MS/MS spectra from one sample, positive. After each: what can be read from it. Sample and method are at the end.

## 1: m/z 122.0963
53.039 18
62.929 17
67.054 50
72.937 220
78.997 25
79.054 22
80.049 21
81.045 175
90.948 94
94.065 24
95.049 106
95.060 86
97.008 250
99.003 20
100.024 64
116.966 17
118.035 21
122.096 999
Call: Tentative composition C8H12N+. This scan alone may not settle the call. Elutes at 27 s.

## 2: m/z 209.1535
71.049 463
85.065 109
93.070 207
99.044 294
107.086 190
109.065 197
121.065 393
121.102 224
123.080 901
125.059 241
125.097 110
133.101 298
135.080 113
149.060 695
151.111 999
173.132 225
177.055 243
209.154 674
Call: C13H21O2+; most likely C13H20O2 as [M+H]+. No structure assigned. (p = 0.76). Elutes at 170 s.
Structure candidates for C13H20O2 [M+H]+, most likely first: 22% CC(=O)C=CC12OC1(C)CCCC2(C)C; 9% 3,5,5-trimethyl-4-(3-oxobutyl)cyclohex-2-en-1-one, CC(=O)CCC1C(C)=CC(=O)CC1(C)C; 69% other
Assigned peaks: 209.154 = C13H21O2+ (precursor); 173.132 = C13H17+ loss of 2 H2O; 151.111 = C10H15O+ loss of C3H6O; 135.080 = C9H11O+ loss of C4H10O; 133.101 = C10H13+ loss of C3H8O2; 125.097 = C8H13O+ loss of C5H8O; 125.059 = C7H9O2+ loss of C6H12; 123.080 = C8H11O+ loss of C5H10O; 121.102 = C9H13+ loss of C4H8O2; 121.065 = C8H9O+ loss of C5H12O; 109.065 = C7H9O+; 107.086 = C8H11+; 99.044 = C5H7O2+; 93.070 = C7H9+; 85.065 = C5H9O+; 71.049 = C4H7O+

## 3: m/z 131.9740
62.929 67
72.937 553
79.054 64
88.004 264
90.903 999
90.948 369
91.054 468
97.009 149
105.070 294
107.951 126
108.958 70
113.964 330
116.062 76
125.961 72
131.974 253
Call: Neutral losses: H2O to 113.964. Formula: undetermined. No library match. Elutes at 387 s.

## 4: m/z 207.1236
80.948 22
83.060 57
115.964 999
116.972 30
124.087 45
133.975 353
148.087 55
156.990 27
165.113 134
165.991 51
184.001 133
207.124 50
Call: Tentative composition C10H15N4O+. This ion alone may not settle the call. Much of the strong signal is not assigned to this ion. Elutes at 524 s.

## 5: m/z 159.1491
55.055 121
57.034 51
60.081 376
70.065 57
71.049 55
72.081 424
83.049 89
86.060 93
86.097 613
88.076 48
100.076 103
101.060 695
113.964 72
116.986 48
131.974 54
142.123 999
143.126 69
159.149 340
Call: Likely C3:0 Cadaverine, CCC(=O)NCCCCCN (C8H18N2O, [M+H]+). Likely class: Carboxylic acids and derivatives. (p = 0.86). Elutes at 23 s.
Structure candidates for C8H18N2O [M+H]+, most likely first: 86% C3:0 Cadaverine, CCC(=O)NCCCCCN; 14% other
Assigned peaks: 159.149 = C8H19N2O+ (precursor); 142.123 = C8H16NO+ loss of NH3; 100.076 = C5H10NO+ loss of C3H9N; 88.076 = C4H10NO+ loss of C4H9N; 86.097 = C5H12N+ loss of C3H7NO; 86.060 = C4H8NO+ loss of C4H11N; 83.049 = C5H7O+ loss of C3H12N2; 72.081 = C4H10N+ loss of C4H9NO; 71.049 = C4H7O+ loss of C4H12N2; 70.065 = C4H8N+ loss of C4H11NO; 60.081 = C3H10N+ loss of C5H9NO; 57.034 = C3H5O+; 55.055 = C4H7+

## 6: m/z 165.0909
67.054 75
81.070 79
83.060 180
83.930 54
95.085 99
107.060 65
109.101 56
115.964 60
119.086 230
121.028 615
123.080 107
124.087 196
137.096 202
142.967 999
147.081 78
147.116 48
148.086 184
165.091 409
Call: Ion formula C10H13O2+; adduct and structure open. Elutes at 296 s.

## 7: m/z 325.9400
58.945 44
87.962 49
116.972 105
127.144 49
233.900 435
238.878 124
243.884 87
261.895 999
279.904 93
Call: Likely inorganic or metal-containing ion. (p = 0.80). Elutes at 609 s.

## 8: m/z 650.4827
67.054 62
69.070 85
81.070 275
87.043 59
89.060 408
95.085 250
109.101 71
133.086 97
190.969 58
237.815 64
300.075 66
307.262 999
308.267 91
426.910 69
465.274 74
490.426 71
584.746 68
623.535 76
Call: C34H68NO10+; most likely C34H64O10 as [M+NH4]+. No structure assigned. Likely class: Fatty Acyls. (p = 0.89). Elutes at 468 s.
Structure candidates for C34H64O10 [M+NH4]+, most likely first: 19% CCCCCC=CCC=CCCCCCCCC(=O)OCCOCCOCCOCCOCCOCCOCCOCCO (in silico); 81% other
Assigned peaks: 490.426 = C31H56NO3+; 307.262 = C20H35O2+; 109.101 = C8H13+; 95.085 = C7H11+; 81.070 = C6H9+; 69.070 = C5H9+; 67.054 = C5H7+

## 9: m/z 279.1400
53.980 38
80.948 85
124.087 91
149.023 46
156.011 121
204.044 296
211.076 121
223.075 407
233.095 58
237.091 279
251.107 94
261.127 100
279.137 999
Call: Tentative composition C19H19O2+. (p = 0.74). Elutes at 243 s.
Assigned peaks: 279.137 = C19H19O2+ (precursor); 261.127 = C19H17O+ loss of H2O; 251.107 = C17H15O2+ loss of C2H4; 237.091 = C16H13O2+ loss of C3H6; 233.095 = C17H13O+ loss of C2H6O; 223.075 = C15H11O2+ loss of C4H8; 211.076 = C14H11O2+ loss of C5H8

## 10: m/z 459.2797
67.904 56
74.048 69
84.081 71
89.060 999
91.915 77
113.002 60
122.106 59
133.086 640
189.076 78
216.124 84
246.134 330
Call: Likely decaethylene glycol, OCCOCCOCCOCCOCCOCCOCCOCCOCCOCCO (C20H42O11, [M+H]+). This scan alone may not settle the call. (p = 0.84). Elutes at 166 s.
Structure candidates for C20H42O11 [M+H]+, most likely first: 84% decaethylene glycol, OCCOCCOCCOCCOCCOCCOCCOCCOCCOCCO; 16% other
Assigned peaks: 189.076 = C8H13O5+; 133.086 = C6H13O3+; 89.060 = C4H9O2+

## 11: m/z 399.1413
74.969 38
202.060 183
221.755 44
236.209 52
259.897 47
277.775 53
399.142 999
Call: Tentative composition C20H24NaO7+. Elutes at 182 s.

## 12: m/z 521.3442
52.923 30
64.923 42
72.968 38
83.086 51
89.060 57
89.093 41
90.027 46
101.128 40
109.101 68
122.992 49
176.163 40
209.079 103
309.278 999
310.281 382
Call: Tentative composition C28H50NaO7+. This ion alone may not settle the call. (p = 0.58). Elutes at 500 s.
Assigned peaks: 309.278 = C20H37O2+; 209.079 = C9H14NaO4+; 122.992 = C2H3O6+; 109.101 = C8H13+; 83.086 = C6H11+

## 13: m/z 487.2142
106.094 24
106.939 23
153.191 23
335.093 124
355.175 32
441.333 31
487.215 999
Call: Tentative composition C21H36NaO11+. (p = 0.84). Elutes at 178 s.
Structure candidates for C21H36O11 [M+Na]+, most likely first: 11% Linalool 3,6-oxide primeveroside, C=CC1(C)CCC(C(C)(C)OC2OC(COC3OCC(O)C(O)C3O)C(O)C(O)C2O)O1; 7% CC1(C)C2CC(OC3OC(COC4OCC(O)(CO)C4O)C(O)C(O)C3O)C1(C)CC2O; 6% CC1(C)C2CC(OC3OC(CO)C(OC4OCC(O)(CO)C4O)C(O)C3O)C1(C)CC2O; 76% other
Assigned peaks: 487.215 = C21H36NaO11+ (precursor); 355.175 = C18H27O7+; 335.093 = C11H20NaO10+

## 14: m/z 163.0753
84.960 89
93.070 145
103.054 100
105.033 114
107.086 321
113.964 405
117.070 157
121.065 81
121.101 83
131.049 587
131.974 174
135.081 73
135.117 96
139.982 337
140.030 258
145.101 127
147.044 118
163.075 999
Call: Ion formula C10H11O2+; adduct and structure open. Elutes at 245 s.

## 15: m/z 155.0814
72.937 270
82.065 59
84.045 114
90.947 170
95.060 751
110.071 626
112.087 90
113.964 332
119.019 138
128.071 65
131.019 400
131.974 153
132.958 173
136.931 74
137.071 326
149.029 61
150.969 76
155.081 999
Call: C7H11N2O2+; most likely C7H10N2O2 as [M+H]+. No structure assigned. Elutes at 20 s.

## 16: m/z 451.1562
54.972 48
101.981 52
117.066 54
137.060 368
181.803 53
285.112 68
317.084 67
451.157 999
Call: C20H28NaO10+; most likely C20H28O10 as [M+Na]+. No structure assigned. (p = 0.70). Elutes at 190 s.
Assigned peaks: 451.157 = C20H28NaO10+ (precursor); 317.084 = C11H18NaO9+; 285.112 = C17H17O4+; 137.060 = C8H9O2+

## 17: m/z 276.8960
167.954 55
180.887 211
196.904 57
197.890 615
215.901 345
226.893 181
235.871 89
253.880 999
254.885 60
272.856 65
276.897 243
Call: Likely inorganic or metal-containing ion. (p = 0.80). Elutes at 725 s.

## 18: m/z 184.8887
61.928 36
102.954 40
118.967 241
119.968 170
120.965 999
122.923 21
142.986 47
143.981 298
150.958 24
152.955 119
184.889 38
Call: Likely inorganic or metal-containing ion. (p = 0.80). Elutes at 542 s.

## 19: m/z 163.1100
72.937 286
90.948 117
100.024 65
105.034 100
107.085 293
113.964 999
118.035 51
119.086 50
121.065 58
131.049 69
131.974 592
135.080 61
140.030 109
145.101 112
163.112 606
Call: By mass alone: 145.101 C11H13+, 121.065 C8H9O+, 119.086 C9H11+, 107.085 C8H11+. Formula: undetermined. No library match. Elutes at 299 s.

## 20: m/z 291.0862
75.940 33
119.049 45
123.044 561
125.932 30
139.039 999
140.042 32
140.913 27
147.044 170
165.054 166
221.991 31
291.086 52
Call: Likely epicatechin, Oc1cc(O)c2c(c1)OC(c1ccc(O)c(O)c1)C(O)C2 (C15H14O6, [M+H]+). Likely class: Flavonoids. (p = 0.83). Elutes at 143 s.
Structure candidates for C15H14O6 [M+H]+, most likely first: 83% epicatechin, Oc1cc(O)c2c(c1)OC(c1ccc(O)c(O)c1)C(O)C2; 17% other
Assigned peaks: 291.086 = C15H15O6+ (precursor); 165.054 = C9H9O3+; 147.044 = C9H7O2+; 139.039 = C7H7O3+; 123.044 = C7H7O2+; 119.049 = C8H7O+

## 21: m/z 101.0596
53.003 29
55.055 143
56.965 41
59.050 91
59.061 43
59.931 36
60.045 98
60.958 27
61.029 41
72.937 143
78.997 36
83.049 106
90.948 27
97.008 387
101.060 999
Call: Tentatively 5-valerolactone, O=C1CCCCO1 (C5H8O2, [M+H]+). Elutes at 198 s.

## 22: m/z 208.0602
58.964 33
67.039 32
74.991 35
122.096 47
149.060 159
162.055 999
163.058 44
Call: C10H10NO4+; most likely C10H9NO4 as [M+H]+. No structure assigned. (p = 0.90). Elutes at 37 s.
Assigned peaks: 162.055 = C9H8NO2+ loss of CH2O2; 149.060 = C9H9O2+ loss of CHNO2

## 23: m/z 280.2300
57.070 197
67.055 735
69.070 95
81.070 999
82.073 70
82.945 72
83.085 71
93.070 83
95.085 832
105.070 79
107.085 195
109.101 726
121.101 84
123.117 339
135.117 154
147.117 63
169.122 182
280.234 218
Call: By mass alone: 69.070 C5H9+, 67.055 C5H7+, 57.070 C4H9+. Formula: undetermined. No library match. Elutes at 409 s.

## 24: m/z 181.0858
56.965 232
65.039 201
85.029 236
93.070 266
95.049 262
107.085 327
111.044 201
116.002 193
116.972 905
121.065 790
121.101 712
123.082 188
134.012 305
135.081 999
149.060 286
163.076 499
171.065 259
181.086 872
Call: C10H13O3+; most likely C10H12O3 as [M+H]+. No structure assigned. (p = 0.73). Elutes at 244 s.
Assigned peaks: 181.086 = C10H13O3+ (precursor); 149.060 = C9H9O2+ loss of CH4O; 135.081 = C9H11O+ loss of CH2O2; 121.065 = C8H9O+ loss of C2H4O2; 111.044 = C6H7O2+ loss of C4H6O; 107.085 = C8H11+ loss of C2H2O3; 95.049 = C6H7O+ loss of C4H6O2; 93.070 = C7H9+ loss of C3H4O3; 85.029 = C4H5O2+ loss of C6H8O; 65.039 = C5H5+

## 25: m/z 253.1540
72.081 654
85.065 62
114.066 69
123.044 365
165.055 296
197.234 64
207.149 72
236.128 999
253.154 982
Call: Likely N-(4-aminobutyl)-3-(3,4-dihydroxyphenyl)propanimidic acid, NCCCCNC(=O)CCc1ccc(O)c(O)c1 (C13H20N2O3, [M+H]+). Likely class: Phenols. (p = 0.77). Elutes at 26 s.
Structure candidates for C13H20N2O3 [M+H]+, most likely first: 77% N-(4-aminobutyl)-3-(3,4-dihydroxyphenyl)propanimidic acid, NCCCCNC(=O)CCc1ccc(O)c(O)c1; 23% other
Assigned peaks: 253.154 = C13H21N2O3+ (precursor); 236.128 = C13H18NO3+ loss of NH3; 207.149 = C12H19N2O+ loss of CH2O2; 165.055 = C9H9O3+ loss of C4H12N2; 123.044 = C7H7O2+; 85.065 = C5H9O+; 72.081 = C4H10N+

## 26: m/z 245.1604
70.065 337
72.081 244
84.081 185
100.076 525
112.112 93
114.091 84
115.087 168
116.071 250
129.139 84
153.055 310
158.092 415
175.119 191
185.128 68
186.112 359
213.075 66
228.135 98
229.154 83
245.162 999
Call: [M+H]+ of C10H20N4O3; a weak lead is C4:0 N-Acyl Arginine, CCCC(=O)NC(CCCNC(=N)N)C(=O)O or something close to it. The candidate was generated in silico. Likely class: Carboxylic acids and derivatives. (p = 0.71). Elutes at 25 s.
Structure candidates for C10H20N4O3 [M+H]+, most likely first: 71% C4:0 N-Acyl Arginine, CCCC(=O)NC(CCCNC(=N)N)C(=O)O (in silico); 29% other
Assigned peaks: 245.162 = C10H21N4O3+ (precursor); 228.135 = C10H18N3O3+ loss of NH3; 186.112 = C9H16NO3+ loss of CH5N3; 185.128 = C9H17N2O2+ loss of CH4N2O; 175.119 = C6H15N4O2+ loss of C4H6O; 158.092 = C6H12N3O2+ loss of C4H9NO; 129.139 = C7H17N2+; 116.071 = C5H10NO2+; 115.087 = C5H11N2O+; 114.091 = C6H12NO+; 112.112 = C7H14N+; 100.076 = C5H10NO+; 84.081 = C5H10N+; 72.081 = C4H10N+; 70.065 = C4H8N+

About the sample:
Organism or sample type: Homo sapiens
Mass spectrometer: Q Exactive
Material: stool
Treatment: sleep restriction/sleep loss
Time: visit 2
Extract: ethanol-water (9:1)
Method: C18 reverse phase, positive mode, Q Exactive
Data set: ONR Primary - Stool
Keywords: metabolomics, GNPS, Humans, Sleep
Repository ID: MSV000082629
